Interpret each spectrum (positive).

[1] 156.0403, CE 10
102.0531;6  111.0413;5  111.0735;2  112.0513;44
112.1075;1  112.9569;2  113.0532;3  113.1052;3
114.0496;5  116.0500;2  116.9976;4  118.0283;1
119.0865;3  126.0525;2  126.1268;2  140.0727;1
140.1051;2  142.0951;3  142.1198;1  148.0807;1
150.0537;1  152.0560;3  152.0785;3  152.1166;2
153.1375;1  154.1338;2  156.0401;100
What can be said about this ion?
Ion C5H11KNO2+, likely [M+K]+ of C5H11NO2; structure open. Another ion of the same compound would help confirm this. Confidence 0.73. Elutes at 5.8 min.
Peaks: 156.0401 = C5H11KNO2+ precursor; 112.0513 = C4H11KN+ (CO2 lost); 102.0531 = C4H8NO2+ (CH3K lost)

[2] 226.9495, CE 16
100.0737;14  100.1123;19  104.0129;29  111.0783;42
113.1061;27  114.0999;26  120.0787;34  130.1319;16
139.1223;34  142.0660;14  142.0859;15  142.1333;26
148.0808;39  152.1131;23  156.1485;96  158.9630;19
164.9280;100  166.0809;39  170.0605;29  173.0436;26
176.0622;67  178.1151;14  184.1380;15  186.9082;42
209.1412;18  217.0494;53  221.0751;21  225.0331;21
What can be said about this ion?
Unassigned. Elutes at 6.2 min.

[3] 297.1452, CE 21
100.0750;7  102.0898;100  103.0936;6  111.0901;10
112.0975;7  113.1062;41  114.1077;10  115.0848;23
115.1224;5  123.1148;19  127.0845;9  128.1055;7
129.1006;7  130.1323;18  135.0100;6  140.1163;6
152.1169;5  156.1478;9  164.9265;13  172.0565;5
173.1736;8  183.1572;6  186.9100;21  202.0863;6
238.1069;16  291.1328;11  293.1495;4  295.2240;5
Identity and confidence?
By mass alone: 156.1478 C8H18N3+, 140.1163 C7H14N3+, 130.1323 C6H16N3+, 115.0848 C5H11N2O+, 113.1062 C6H13N2+, 111.0901 C6H11N2+. Tentative formulas, best first: C14H22ClN4O+ (score 0.35, explains 56%). Elutes at 6.0 min.

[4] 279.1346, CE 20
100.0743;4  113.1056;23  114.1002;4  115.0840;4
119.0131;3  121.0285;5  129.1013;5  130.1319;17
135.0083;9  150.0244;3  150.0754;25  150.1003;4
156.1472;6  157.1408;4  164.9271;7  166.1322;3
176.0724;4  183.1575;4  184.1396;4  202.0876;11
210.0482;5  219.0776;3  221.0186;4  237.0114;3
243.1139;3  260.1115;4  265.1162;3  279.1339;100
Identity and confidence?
Mass differences fit 2 H2O to 243.1139. By mass alone: 166.1322 C9H16N3+, 129.1013 C6H13N2O+, 113.1056 C6H13N2+. Elutes at 6.1 min.

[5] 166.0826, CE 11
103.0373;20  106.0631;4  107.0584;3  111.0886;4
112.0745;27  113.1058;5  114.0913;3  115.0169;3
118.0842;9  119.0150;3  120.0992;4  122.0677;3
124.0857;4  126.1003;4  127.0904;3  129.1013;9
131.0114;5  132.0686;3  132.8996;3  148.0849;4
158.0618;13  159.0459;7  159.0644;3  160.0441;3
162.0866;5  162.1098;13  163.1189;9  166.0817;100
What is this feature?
Ion formula probably C7H13NNaO2+. Another ion of the same compound would help confirm this. Elutes at 5.8 min.

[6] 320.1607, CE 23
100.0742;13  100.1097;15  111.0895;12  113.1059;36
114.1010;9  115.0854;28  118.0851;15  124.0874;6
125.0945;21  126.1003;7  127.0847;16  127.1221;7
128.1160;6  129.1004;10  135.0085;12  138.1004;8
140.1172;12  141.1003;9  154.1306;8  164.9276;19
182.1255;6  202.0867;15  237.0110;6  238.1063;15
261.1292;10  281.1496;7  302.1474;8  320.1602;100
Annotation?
By mass alone: 127.1221 C7H15N2+, 118.0851 C5H12NO2+, 115.0854 C5H11N2O+, 114.1010 C5H12N3+, 113.1059 C6H13N2+. Elutes at 5.9 min.

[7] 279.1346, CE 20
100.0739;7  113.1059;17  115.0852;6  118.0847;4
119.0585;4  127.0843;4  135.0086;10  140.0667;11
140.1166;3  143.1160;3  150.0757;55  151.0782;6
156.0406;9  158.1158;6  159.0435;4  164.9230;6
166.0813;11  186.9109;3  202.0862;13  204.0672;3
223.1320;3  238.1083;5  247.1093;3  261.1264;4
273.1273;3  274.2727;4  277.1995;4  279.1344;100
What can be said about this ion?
By mass alone: 140.1166 C7H14N3+, 119.0585 C7H7N2+, 118.0847 C5H12NO2+, 115.0852 C5H11N2O+, 113.1059 C6H13N2+. Elutes at 5.8 min.

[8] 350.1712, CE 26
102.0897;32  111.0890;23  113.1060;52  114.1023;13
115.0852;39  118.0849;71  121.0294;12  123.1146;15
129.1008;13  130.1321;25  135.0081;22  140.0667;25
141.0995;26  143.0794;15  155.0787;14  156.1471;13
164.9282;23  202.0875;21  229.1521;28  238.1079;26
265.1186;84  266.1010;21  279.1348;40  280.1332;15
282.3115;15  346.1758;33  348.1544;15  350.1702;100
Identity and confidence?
By mass alone: 143.0794 C6H11N2O2+, 130.1321 C6H16N3+, 118.0849 C5H12NO2+, 115.0852 C5H11N2O+, 113.1060 C6H13N2+. Tentative formulas, best first: C14H28N3O5S+ (score 0.09, explains 69%). Elutes at 5.8 min.

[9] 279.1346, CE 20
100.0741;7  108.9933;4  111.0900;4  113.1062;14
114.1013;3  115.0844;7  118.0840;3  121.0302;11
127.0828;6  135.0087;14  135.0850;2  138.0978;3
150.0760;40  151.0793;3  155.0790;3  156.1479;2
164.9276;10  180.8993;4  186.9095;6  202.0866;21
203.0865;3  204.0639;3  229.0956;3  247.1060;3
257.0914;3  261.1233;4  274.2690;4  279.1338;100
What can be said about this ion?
By mass alone: 114.1013 C5H12N3+, 113.1062 C6H13N2+, 111.0900 C6H11N2+. Elutes at 5.9 min.

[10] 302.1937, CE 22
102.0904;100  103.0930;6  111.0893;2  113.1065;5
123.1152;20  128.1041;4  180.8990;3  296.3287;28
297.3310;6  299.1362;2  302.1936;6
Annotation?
Ion formula probably C15H28NO5+. Confidence 0.51. Elutes at 5.9 min.
Peaks: 302.1936 = C15H28NO5+ precursor; 123.1152 = C9H15+ (C6H13NO5 lost); 102.0904 = C5H12NO+

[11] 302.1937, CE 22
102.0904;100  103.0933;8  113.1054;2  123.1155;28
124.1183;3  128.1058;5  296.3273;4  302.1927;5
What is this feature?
Tentatively CC1(C)CC(OC(=O)CCC(=O)O)CC(C)(C)N1CCO or a related isomer (C15H27NO5, [M+H]+). Confidence 0.52. Elutes at 5.8 min.
Peaks: 302.1927 = C15H28NO5+ precursor; 128.1058 = C7H14NO+ (C8H14O4 lost); 123.1155 = C9H15+ (C6H13NO5 lost); 102.0904 = C5H12NO+
Ranked candidates for C15H27NO5 [M+H]+: CC1(C)CC(OC(=O)CCC(=O)O)CC(C)(C)N1CCO 0.38; CC1(C)CC(O)CC(C)(C)N1CCOC(=O)CCC(=O)O 0.05; CCON1C(C)(C)CC(OC(=O)CCC(=O)O)CC1(C)C 0.04; CC(O)N1C(C)(C)CC(OC(=O)CCC(=O)O)CC1(C)C 0.03; other 0.50

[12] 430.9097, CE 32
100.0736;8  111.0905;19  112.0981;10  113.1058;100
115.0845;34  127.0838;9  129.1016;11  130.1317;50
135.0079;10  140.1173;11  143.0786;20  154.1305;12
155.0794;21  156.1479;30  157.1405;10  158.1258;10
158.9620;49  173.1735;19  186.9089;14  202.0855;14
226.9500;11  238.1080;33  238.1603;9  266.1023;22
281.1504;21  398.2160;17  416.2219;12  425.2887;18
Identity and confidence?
By mass alone: 156.1479 C8H18N3+, 129.1016 C6H13N2O+, 113.1058 C6H13N2+, 111.0905 C6H11N2+. Elutes at 6.1 min.

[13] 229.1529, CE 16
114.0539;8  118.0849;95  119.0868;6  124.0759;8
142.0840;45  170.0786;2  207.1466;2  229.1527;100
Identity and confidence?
Ion C11H21N2O3+, likely [M+H]+ of C11H20N2O3; structure open. A better scan would help confirm this. Confidence 0.75. Elutes at 5.8 min.
Peaks: 229.1527 = C11H21N2O3+ precursor; 118.0849 = C5H12NO2+ (C6H9NO lost); 114.0539 = C5H8NO2+ (C6H13NO lost)

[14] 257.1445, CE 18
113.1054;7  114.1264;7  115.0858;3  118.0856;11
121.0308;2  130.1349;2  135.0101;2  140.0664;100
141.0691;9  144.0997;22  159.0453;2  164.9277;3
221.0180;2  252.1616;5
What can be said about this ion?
By mass alone: 114.1264 C7H16N+. Elutes at 5.8 min.

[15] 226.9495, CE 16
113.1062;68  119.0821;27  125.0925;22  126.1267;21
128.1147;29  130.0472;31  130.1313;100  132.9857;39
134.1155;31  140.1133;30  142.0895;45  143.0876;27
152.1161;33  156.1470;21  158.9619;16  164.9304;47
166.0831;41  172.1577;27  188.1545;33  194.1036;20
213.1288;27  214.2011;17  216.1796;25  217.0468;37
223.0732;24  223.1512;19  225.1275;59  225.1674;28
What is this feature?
Unassigned. Elutes at 6.1 min.

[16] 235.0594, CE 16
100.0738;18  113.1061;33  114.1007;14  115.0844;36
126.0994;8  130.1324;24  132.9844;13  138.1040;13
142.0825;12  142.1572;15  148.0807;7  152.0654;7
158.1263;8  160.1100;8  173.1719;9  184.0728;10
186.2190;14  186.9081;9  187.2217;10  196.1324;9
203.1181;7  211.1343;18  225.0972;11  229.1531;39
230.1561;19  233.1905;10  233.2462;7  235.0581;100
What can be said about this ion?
By mass alone: 114.1007 C5H12N3+. Elutes at 6.0 min.

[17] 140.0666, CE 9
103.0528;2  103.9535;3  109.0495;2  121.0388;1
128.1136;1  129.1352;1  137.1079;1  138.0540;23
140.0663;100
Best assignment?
Ion formula probably C5H11NNaO2+. Another ion of the same compound would help confirm this. Elutes at 6.0 min.

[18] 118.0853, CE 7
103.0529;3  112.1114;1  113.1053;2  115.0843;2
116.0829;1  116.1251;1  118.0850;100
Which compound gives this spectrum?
Ion formula probably C5H12NO2+. Elutes at 6.0 min.

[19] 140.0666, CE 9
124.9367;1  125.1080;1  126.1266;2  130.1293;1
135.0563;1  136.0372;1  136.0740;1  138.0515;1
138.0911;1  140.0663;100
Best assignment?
Ion formula probably C5H11NNaO2+. Another ion of the same compound would help confirm this. Elutes at 5.9 min.

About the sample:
Species: Homo sapiens
Acquired on: Agilent 6550 QTOF
Clinical group: unexplained infertility
Material: follicular fluid
Method: HILIC positive mode
Run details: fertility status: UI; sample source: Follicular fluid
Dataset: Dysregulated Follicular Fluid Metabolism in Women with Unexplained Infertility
